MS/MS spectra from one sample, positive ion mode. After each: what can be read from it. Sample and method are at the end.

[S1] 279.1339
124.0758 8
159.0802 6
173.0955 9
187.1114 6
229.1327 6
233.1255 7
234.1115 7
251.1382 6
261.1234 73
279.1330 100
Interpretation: Ion C14H19N2O4+, likely [M+H]+ of C14H18N2O4; structure open. A better scan would help confirm this. Eluted at 172 s.
Annotated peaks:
- m/z 124.0758 C7H10NO+
- m/z 159.0802 C11H11O+
- m/z 187.1114 C13H15O+ (CH4N2O3 lost)
- m/z 261.1234 C14H17N2O3+ (H2O lost)
- m/z 279.1330 C14H19N2O4+ precursor

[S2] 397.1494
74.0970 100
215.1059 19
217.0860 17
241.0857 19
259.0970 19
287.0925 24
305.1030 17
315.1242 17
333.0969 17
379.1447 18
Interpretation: Ion C19H25O9+, likely [M+H]+ of C19H24O9; structure open. Eluted at 176 s.
Annotated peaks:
- m/z 217.0860 C13H13O3+
- m/z 259.0970 C15H15O4+
- m/z 287.0925 C16H15O5+
- m/z 305.1030 C16H17O6+ (C3H8O3 lost)
- m/z 315.1242 C18H19O5+ (CH6O4 lost)
- m/z 333.0969 C17H17O7+ (C2H8O2 lost)

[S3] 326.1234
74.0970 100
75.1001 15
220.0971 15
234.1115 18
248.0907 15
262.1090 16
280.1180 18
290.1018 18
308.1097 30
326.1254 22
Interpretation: Ion formula probably C15H20NO7+. Eluted at 174 s.
Annotated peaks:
- m/z 74.0970 C4H12N+
- m/z 220.0971 C12H14NO3+
- m/z 262.1090 C14H16NO4+ (CH2O2 + H2O lost)
- m/z 280.1180 C14H18NO5+ (CH2O2 lost)
- m/z 326.1254 C15H20NO7+ precursor

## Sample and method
Source given for the study: environmental samples
Instrument: Q Exactive
Material: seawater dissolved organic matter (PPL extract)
Setting: CTD cast seawater
Method: LC-MS/MS positive mode, Q Exactive
Title: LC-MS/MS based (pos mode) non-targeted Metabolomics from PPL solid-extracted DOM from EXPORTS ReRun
Keywords: dom, EXPORTS, Marine Metabolomics
Accession: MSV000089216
